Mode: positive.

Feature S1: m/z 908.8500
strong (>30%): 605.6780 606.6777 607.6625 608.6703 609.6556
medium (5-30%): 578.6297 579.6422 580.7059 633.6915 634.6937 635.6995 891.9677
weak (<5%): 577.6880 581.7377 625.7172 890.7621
Best ion formula, uncertain: C57H112NO6+. What was isolated is the M+2 isotope of that ion. RT 29.5 min.

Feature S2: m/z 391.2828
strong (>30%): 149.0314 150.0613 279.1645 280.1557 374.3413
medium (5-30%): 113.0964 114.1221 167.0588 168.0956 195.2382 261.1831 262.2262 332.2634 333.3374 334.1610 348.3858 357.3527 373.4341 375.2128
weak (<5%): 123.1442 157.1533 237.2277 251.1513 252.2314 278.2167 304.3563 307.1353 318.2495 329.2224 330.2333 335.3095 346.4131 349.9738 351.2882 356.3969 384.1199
Ion C24H39O4+, likely [M+H]+ of C24H38O4; structure open. Much of the strong signal is not assigned to this ion. RT 29.7 min.

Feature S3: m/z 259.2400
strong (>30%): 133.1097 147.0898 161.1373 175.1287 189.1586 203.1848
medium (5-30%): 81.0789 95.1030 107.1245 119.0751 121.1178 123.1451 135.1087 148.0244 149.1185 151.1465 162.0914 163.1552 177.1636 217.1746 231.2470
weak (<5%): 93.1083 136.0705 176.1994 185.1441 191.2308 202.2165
Ion formula C19H31+; adduct and structure open. This scan alone may not settle the call. Much of the strong signal is not assigned to this ion. RT 29.4 min.

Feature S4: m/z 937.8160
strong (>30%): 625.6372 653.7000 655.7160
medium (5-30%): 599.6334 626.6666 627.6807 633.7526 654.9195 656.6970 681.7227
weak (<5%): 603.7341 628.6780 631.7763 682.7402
Ion formula C59H110NaO6+; adduct and structure open. This scan alone may not settle the call. RT 29.5 min.

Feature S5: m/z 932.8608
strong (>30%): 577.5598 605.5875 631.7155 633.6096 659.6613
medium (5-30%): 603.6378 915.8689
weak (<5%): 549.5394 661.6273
Best ion formula, uncertain: C59H114NO6+. This scan alone may not settle the call. RT 29.4 min.

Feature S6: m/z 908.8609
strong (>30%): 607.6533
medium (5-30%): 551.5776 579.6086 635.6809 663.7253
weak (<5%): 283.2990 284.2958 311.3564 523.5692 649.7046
Best ion formula, uncertain: C57H114NO6+. RT 30.4 min.

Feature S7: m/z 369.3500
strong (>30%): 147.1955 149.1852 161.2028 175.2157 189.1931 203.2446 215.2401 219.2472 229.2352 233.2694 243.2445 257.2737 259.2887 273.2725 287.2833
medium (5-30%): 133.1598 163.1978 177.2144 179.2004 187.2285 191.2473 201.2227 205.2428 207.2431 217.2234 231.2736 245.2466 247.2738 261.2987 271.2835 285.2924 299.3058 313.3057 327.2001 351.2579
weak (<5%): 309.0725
Ion formula C27H45+; adduct and structure open. This scan alone may not settle the call. Much of the strong signal is not assigned to this ion. RT 30.3 min.

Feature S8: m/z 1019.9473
strong (>30%): 369.3506 [C27H45+] 1019.9453 [precursor]
medium (5-30%): 95.0849 [C7H11+] 109.1006 [C8H13+] 121.1009 [C9H13+] 123.1163 [C9H15+] 135.1166 [C10H15+] 147.1165 [C11H15+] 149.1314 [C11H17+] 161.1317 [C12H17+] 163.1478 [C12H19+] 175.1485 [C13H19+] 203.1789 [C15H23+] 287.2723 [C21H35+] 689.6228 [C48H81O2+] 697.6636 [C51H85+] 737.6955 [C54H89+]
weak (<5%): 93.0697 [C7H9+] 119.0851 [C9H11+] 133.1007 [C10H13+] 137.1320 [C10H17+] 159.1167 [C12H15+] 189.1633 [C14H21+] 219.2092 [C16H27+] 243.2109 [C18H27+] 247.2420 [C18H31+] 259.2416 [C19H31+] 363.3253 [C24H43O2+] 367.3360 [C27H43+] 651.6047 [C45H79O2+] 663.5960 703.6454 731.6591 743.6747 757.6935 811.7352
Best ion formula, uncertain: C72H123O2+. RT 29.5 min.
Structure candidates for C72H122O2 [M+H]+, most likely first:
- 0.40 CC(C)CCCC(C)C1CCC2C3CC=C4CC(CCCCCCCCC=CCCCCCCCC(=O)OC5CCC6(C)C(=CCC7C6CCC6(C)C(C(C)CCCC(C)C)CCC76)C5)CCC4(C)C3CCC12C
- 0.60 not listed

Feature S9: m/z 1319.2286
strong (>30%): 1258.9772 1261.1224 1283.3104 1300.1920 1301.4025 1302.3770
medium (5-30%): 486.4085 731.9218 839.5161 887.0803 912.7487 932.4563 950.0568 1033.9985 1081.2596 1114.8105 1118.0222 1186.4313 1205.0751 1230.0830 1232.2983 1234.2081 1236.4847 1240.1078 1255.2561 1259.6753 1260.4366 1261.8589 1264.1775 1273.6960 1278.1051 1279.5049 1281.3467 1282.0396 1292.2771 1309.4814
Best ion formula, uncertain: C90H160NO4+. This ion alone may not settle the call. RT 29.5 min.

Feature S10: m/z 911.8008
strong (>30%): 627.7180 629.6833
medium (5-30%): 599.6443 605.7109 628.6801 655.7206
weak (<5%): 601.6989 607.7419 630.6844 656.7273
Ion formula C57H108NaO6+; adduct and structure open. This scan alone may not settle the call. RT 29.5 min.

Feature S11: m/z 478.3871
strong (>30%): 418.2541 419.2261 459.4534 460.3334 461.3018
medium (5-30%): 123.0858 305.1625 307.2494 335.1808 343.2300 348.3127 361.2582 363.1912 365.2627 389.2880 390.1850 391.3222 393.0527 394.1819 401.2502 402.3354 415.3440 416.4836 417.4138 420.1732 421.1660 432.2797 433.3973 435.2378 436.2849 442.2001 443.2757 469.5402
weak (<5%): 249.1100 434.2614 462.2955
Ion formula C29H52NO4+; adduct and structure open. This scan alone may not settle the call. RT 30.3 min.

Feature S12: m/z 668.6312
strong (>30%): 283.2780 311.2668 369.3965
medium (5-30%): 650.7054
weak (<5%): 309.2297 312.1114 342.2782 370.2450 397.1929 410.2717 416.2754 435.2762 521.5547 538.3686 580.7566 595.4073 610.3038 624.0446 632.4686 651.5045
Best ion formula, uncertain: C45H82NO2+. This scan alone may not settle the call. RT 29.4 min.

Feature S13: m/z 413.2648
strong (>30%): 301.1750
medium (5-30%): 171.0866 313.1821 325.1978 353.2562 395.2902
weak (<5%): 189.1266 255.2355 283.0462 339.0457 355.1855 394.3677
Best ion formula, uncertain: C24H38NaO4+. This scan alone may not settle the call. RT 30.3 min.

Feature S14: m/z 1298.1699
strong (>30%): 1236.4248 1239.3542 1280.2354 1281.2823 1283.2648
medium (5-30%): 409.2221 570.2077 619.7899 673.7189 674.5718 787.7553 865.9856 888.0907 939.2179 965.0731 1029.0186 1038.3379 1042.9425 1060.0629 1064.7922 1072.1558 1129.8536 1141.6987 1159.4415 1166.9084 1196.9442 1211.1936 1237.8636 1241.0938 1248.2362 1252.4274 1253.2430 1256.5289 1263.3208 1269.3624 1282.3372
Best ion formula, uncertain: C90H153O4+. This ion alone may not settle the call. RT 29.5 min.

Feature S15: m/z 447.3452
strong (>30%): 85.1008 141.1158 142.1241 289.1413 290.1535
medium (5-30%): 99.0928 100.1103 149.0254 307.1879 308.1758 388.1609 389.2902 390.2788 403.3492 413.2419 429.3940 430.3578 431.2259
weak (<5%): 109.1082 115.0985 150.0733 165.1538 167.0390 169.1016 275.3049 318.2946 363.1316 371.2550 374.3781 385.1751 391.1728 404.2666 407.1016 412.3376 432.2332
Ion C28H47O4+, likely [M+H]+ of C28H46O4; structure open. Much of the strong signal is not assigned to this ion. RT 30.3 min.

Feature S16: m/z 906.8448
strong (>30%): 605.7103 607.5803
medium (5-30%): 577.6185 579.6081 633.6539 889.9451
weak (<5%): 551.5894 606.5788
Best ion formula, uncertain: C57H112NO6+. This scan alone may not settle the call. RT 29.5 min.

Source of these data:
Sample origin: Homo sapiens
MS platform: LTQ Velos ETD
Run details: method: LC-MS/MS lipidomics positive mode; material: blood plasma; clinical group: reference population, no known metabolic disease
Study: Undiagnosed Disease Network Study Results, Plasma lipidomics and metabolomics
